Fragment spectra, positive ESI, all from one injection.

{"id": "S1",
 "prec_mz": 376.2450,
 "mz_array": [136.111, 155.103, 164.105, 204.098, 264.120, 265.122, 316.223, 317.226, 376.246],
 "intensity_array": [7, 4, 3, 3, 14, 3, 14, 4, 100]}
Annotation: Tentative composition C20H35NNaO4+. Estimated probability 0.67. Eluted at 6.7 min.
Peak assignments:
m/z 376.246 C20H35NNaO4+ precursor
m/z 316.223 C18H31NNaO2+ loss of C2H4O2
m/z 264.120 C12H19NNaO4+ loss of C8H16
m/z 204.098 C10H15NNaO2+ loss of C10H20O2
m/z 164.105 C8H15NNaO+
m/z 155.103 C7H16NaO2+
m/z 136.111 C9H14N+

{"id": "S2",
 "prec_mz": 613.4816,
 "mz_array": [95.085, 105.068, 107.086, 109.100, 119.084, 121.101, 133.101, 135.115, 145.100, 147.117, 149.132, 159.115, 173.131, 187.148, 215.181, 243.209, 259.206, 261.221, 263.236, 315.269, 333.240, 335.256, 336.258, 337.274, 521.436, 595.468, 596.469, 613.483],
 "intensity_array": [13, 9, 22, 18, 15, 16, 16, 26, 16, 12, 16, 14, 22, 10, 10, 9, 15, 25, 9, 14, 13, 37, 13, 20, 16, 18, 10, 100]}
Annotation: Ion C39H65O5+, likely [M+H]+ of C39H64O5; structure open. Class: Glycerolipids. Estimated probability 0.91. Eluted at 8.3 min.
Peak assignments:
m/z 613.483 C39H65O5+ precursor
m/z 595.468 C39H63O4+ loss of H2O
m/z 521.436 C36H57O2+ loss of C3H8O3
m/z 337.274 C21H37O3+
m/z 335.256 C21H35O3+
m/z 333.240 C21H33O3+
m/z 315.269 C22H35O+
m/z 263.236 C18H31O+
m/z 261.221 C18H29O+
m/z 259.206 C18H27O+
m/z 243.209 C18H27+
m/z 187.148 C14H19+
m/z 173.131 C13H17+
m/z 149.132 C11H17+
m/z 147.117 C11H15+
m/z 145.100 C11H13+
m/z 135.115 C10H15+
m/z 133.101 C10H13+
m/z 121.101 C9H13+
m/z 109.100 C8H13+
m/z 107.086 C8H11+
m/z 95.085 C7H11+

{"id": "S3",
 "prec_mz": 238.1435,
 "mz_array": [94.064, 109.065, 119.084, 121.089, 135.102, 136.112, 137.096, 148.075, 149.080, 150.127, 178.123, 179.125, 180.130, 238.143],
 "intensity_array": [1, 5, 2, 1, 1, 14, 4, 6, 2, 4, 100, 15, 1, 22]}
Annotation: Ion C13H20NO3+, likely [M+H]+ of C13H19NO3; structure open. Estimated probability 0.86. Eluted at 4.3 min.
Peak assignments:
m/z 238.143 C13H20NO3+ precursor
m/z 178.123 C11H16NO+ loss of C2H4O2
m/z 148.075 C9H10NO+ loss of C4H10O2
m/z 137.096 C9H13O+ loss of C4H7NO2
m/z 136.112 C9H14N+ loss of C4H6O3
m/z 109.065 C7H9O+ loss of C6H11NO2

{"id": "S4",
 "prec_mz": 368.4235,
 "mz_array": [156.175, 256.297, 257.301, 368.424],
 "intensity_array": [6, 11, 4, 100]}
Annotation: Composition C25H54N+; not identified further. A better scan would help confirm this. Eluted at 6.8 min.

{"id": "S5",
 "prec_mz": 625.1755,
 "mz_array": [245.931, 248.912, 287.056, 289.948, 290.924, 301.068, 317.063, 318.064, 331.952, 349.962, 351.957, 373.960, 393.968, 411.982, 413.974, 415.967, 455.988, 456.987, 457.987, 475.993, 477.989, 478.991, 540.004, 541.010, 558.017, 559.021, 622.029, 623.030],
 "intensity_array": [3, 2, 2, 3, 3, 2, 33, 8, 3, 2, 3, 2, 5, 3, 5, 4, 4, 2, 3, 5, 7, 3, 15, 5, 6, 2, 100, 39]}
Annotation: Composition C28H33O16+; not identified further. Some main peaks are unassigned, so the spectrum may be mixed. Eluted at 3.0 min.

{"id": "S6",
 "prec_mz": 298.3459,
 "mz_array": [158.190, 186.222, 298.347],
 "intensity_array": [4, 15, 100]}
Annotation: [M]+ of C20H44N; a weak lead is Octyl-decyl-dimethylammonium, CCCCCCCCCC[N+](C)(C)CCCCCCCC or something close to it. Class: Organonitrogen compounds. Estimated probability 0.53. Eluted at 5.9 min.
Structure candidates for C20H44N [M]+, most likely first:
Octyl-decyl-dimethylammonium, CCCCCCCCCC[N+](C)(C)CCCCCCCC (0.53)
not listed (0.47)
Peak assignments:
m/z 298.347 C20H44N+ precursor
m/z 186.222 C12H28N+ loss of C8H16
m/z 158.190 C10H24N+ loss of C10H20

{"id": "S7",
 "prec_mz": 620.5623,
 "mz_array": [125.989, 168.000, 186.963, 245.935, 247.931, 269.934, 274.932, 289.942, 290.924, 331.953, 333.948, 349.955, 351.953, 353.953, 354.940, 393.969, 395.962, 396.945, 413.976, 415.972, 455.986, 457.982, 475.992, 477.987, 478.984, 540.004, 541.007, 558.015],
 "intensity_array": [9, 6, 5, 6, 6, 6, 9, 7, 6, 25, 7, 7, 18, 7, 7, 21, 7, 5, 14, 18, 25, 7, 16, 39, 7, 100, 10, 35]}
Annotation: Likely inorganic or metal-containing ion. Estimated probability 0.80. Eluted at 2.5 min.

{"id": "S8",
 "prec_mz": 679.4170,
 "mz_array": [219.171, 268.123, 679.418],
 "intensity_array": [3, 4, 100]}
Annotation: Tentative composition C39H60NaO8+. A better scan would help confirm this. Estimated probability 0.73. Eluted at 7.3 min.
Structure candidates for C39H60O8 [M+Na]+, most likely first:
CC(C)(C)c1cc(CCC(=O)OCC(CO)(CO)COC(=O)CCc2cc(C(C)(C)C)c(O)c(C(C)(C)C)c2)cc(C(C)(C)C)c1O (0.33)
not listed (0.67)
Peak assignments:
m/z 679.418 C39H60NaO8+ precursor
m/z 219.171 C13H24NaO+

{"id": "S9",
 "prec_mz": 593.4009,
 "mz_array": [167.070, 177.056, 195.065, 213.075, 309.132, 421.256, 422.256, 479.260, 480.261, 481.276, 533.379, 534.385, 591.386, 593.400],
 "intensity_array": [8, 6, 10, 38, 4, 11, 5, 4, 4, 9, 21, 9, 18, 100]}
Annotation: [M+Na]+ of C32H58O8; best candidate, uncertain: tris(2-ethylhexyl) 2-acetyloxypropane-1,2,3-tricarboxylate, CCCCC(CC)COC(=O)CC(CC(=O)OCC(CC)CCCC)(OC(C)=O)C(=O)OCC(CC)CCCC. Estimated probability 0.57. Eluted at 8.7 min.
Structure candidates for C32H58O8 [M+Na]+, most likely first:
tris(2-ethylhexyl) 2-acetyloxypropane-1,2,3-tricarboxylate, CCCCC(CC)COC(=O)CC(CC(=O)OCC(CC)CCCC)(OC(C)=O)C(=O)OCC(CC)CCCC (0.57)
CC(=O)OC(CC(=O)OCCCCCC(C)C)(CC(=O)OCCCCCC(C)C)C(=O)OCCCCCC(C)C (0.06)
not listed (0.37)
Peak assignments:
m/z 593.400 C32H58NaO8+ precursor
m/z 533.379 C30H54NaO6+ loss of C2H4O2
m/z 481.276 C24H42NaO8+ loss of C8H16
m/z 479.260 C24H40NaO8+ loss of C8H18
m/z 421.256 C22H38NaO6+ loss of C10H20O2
m/z 195.065 C10H11O4+
m/z 167.070 C9H11O3+

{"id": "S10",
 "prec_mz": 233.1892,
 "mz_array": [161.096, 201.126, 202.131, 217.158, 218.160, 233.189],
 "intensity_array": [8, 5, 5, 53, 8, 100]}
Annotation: Ion C16H25O+, likely [M+H]+ of C16H24O; structure open. Estimated probability 0.86. Eluted at 6.4 min.
Peak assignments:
m/z 233.189 C16H25O+ precursor
m/z 217.158 C15H21O+ loss of CH4
m/z 161.096 C11H13O+ loss of C5H12

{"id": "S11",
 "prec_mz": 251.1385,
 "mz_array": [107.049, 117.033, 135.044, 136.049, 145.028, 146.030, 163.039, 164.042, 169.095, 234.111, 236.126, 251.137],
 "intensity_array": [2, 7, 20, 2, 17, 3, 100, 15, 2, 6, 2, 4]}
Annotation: [M+H]+ of C13H18N2O3, probably Caffeoyl putrescin, NCCCCNC(=O)C=Cc1ccc(O)c(O)c1. Estimated probability 0.88. Eluted at 0.6 min.
Structure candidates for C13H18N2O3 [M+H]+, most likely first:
Caffeoyl putrescin, NCCCCNC(=O)C=Cc1ccc(O)c(O)c1 (0.88)
not listed (0.12)
Peak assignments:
m/z 251.137 C13H19N2O3+ precursor
m/z 234.111 C13H16NO3+ loss of NH3
m/z 163.039 C9H7O3+ caffeoyl acylium
m/z 135.044 C8H7O2+ from *C=Cc1ccc(O)c(O)c1
m/z 117.033 C8H5O+ loss of C5H14N2O2

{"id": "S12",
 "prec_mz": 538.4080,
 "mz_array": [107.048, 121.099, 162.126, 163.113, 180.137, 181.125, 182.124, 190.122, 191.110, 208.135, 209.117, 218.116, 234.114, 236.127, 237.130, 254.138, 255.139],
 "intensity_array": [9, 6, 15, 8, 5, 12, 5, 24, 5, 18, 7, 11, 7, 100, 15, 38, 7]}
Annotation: Tentative composition C31H56NO6+. Estimated probability 0.65. Eluted at 8.4 min.
Peak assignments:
m/z 254.138 C13H20NO4+
m/z 236.127 C13H18NO3+
m/z 234.114 C13H16NO3+
m/z 218.116 C13H16NO2+
m/z 209.117 C12H17O3+
m/z 208.135 C12H18NO2+
m/z 190.122 C12H16NO+
m/z 180.137 C11H18NO+
m/z 163.113 C11H15O+

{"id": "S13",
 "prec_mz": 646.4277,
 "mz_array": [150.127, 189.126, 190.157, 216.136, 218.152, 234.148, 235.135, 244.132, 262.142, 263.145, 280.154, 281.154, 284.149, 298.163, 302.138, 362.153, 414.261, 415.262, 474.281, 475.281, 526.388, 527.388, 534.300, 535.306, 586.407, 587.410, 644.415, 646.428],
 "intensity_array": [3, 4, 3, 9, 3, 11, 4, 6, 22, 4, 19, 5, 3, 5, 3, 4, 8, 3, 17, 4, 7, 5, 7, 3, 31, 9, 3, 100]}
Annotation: Tentative composition C35H61NNaO8+. Estimated probability 0.69. Eluted at 8.3 min.
Peak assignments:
m/z 646.428 C35H61NNaO8+ precursor
m/z 586.407 C33H57NNaO6+ loss of C2H4O2
m/z 534.300 C27H45NNaO8+ loss of C8H16
m/z 527.388 C28H56NaO7+ loss of C7H5NO
m/z 474.281 C25H41NNaO6+ loss of C10H20O2
m/z 414.261 C23H37NNaO4+
m/z 235.135 C14H19O3+
m/z 216.136 C12H19NNaO+
m/z 190.157 C11H21NNa+
m/z 150.127 C10H16N+

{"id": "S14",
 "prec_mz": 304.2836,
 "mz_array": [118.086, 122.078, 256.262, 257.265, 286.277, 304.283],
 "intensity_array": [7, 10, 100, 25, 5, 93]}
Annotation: [M+H]+ of C17H37NO3; a weak lead is N,N-bis(2-hydroxyethyl)tridecan-1-amine oxide, CCCCCCCCCCCCC[N+]([O-])(CCO)CCO or something close to it. Class: Organonitrogen compounds. Estimated probability 0.69. Eluted at 4.9 min.
Structure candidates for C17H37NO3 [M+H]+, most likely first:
N,N-bis(2-hydroxyethyl)tridecan-1-amine oxide, CCCCCCCCCCCCC[N+]([O-])(CCO)CCO (0.69)
not listed (0.31)
Peak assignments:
m/z 304.283 C17H38NO3+ precursor
m/z 256.262 C16H34NO+ loss of CH4O2
m/z 118.086 C5H12NO2+ loss of C12H26O

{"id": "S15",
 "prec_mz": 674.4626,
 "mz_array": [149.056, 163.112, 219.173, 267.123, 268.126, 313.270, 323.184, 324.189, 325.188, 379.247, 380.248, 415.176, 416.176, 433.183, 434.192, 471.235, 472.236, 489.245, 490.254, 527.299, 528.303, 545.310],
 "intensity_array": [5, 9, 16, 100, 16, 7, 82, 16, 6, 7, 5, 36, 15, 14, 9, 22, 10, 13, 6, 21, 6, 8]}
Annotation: [M+NH4]+ of C39H60O8, probably CC(C)(C)c1cc(CCC(=O)OCC(CO)(CO)COC(=O)CCc2cc(C(C)(C)C)c(O)c(C(C)(C)C)c2)cc(C(C)(C)C)c1O. Estimated probability 0.74. Eluted at 7.3 min.
Structure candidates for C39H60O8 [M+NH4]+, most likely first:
CC(C)(C)c1cc(CCC(=O)OCC(CO)(CO)COC(=O)CCc2cc(C(C)(C)C)c(O)c(C(C)(C)C)c2)cc(C(C)(C)C)c1O (0.74)
not listed (0.26)
Peak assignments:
m/z 545.310 C31H45O8+ loss of C8H19N
m/z 489.245 C27H37O8+ loss of C12H27N
m/z 433.183 C23H29O8+
m/z 379.247 C22H35O5+
m/z 323.184 C18H27O5+
m/z 267.123 C14H19O5+
m/z 219.173 C15H23O+ from *Cc1cc(C(C)(C)C)c(O)c(C(C)(C)C)c1
m/z 163.112 C11H15O+

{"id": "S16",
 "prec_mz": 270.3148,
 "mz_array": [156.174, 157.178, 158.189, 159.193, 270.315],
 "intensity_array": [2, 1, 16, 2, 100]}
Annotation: Composition C18H40N+; not identified further. A better scan would help confirm this. Eluted at 5.4 min.

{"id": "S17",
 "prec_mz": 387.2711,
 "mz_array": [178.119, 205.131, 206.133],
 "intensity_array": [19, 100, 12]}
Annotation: Composition C20H36N4NaO2+; not identified further. Estimated probability 0.98. Eluted at 3.0 min.
Peak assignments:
m/z 205.131 C10H18N2NaO+ loss of C10H18N2O

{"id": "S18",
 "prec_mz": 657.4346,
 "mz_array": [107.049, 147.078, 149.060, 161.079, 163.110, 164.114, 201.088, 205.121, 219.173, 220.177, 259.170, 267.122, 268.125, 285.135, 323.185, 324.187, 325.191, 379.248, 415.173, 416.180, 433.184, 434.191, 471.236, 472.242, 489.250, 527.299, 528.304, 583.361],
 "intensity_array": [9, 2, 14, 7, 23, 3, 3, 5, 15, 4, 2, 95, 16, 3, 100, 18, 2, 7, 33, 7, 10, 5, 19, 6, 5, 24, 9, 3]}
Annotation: [M+H]+ of C39H60O8; best candidate, uncertain: CC(C)(C)c1cc(CCC(=O)OCC(CO)(CO)COC(=O)CCc2cc(C(C)(C)C)c(O)c(C(C)(C)C)c2)cc(C(C)(C)C)c1O. Class: Benzene and substituted derivatives. Estimated probability 0.65. Eluted at 7.3 min.
Structure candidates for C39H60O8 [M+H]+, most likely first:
CC(C)(C)c1cc(CCC(=O)OCC(CO)(CO)COC(=O)CCc2cc(C(C)(C)C)c(O)c(C(C)(C)C)c2)cc(C(C)(C)C)c1O (0.65)
CC(C)(C)c1cc(CCC(=O)OCC(C)(COC(=O)CCc2cc(C(C)(C)C)c(O)c(C(C)(C)C)c2)C(O)O)cc(C(C)(C)C)c1O (0.07)
not listed (0.28)
Peak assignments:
m/z 527.299 C31H43O7+ loss of C8H18O
m/z 489.250 C27H37O8+ loss of C12H24
m/z 471.236 C27H35O7+ loss of C12H26O
m/z 433.184 C23H29O8+
m/z 415.173 C23H27O7+
m/z 379.248 C22H35O5+
m/z 323.185 C18H27O5+
m/z 267.122 C14H19O5+
m/z 219.173 C15H23O+
m/z 205.121 C13H17O2+
m/z 149.060 C9H9O2+
m/z 107.049 C7H7O+

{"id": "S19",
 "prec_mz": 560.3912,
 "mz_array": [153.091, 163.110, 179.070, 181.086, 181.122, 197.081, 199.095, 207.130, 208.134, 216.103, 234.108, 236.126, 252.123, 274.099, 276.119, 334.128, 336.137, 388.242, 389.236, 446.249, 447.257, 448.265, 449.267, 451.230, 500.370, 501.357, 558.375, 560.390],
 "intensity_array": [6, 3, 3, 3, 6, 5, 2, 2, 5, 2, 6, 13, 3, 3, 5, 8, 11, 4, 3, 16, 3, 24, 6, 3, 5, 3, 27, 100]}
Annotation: Ion C31H55NNaO6+, likely [M+Na]+ of C31H55NO6; structure open. A better scan would help confirm this. Estimated probability 0.72. Eluted at 8.3 min.
Peak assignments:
m/z 560.390 C31H55NNaO6+ precursor
m/z 500.370 C29H51NNaO4+ loss of C2H4O2
m/z 448.265 C23H39NNaO6+ loss of C8H16
m/z 446.249 C23H37NNaO6+ loss of C8H18
m/z 334.128 C15H21NNaO6+
m/z 276.119 C13H19NNaO4+
m/z 252.123 C13H18NO4+
m/z 234.108 C11H17NNaO3+
m/z 216.103 C13H14NO2+
m/z 208.134 C12H18NO2+
m/z 197.081 C10H13O4+
m/z 181.122 C11H17O2+
m/z 181.086 C10H13O3+
m/z 179.070 C10H11O3+
m/z 163.110 C9H16NaO+
m/z 153.091 C9H13O2+

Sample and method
Source: Capsicum annuum
MS platform: maXis
Method: maXis QTOF, C18, positive mode
Material: stem
Data set: 3D Nightshade MaXis
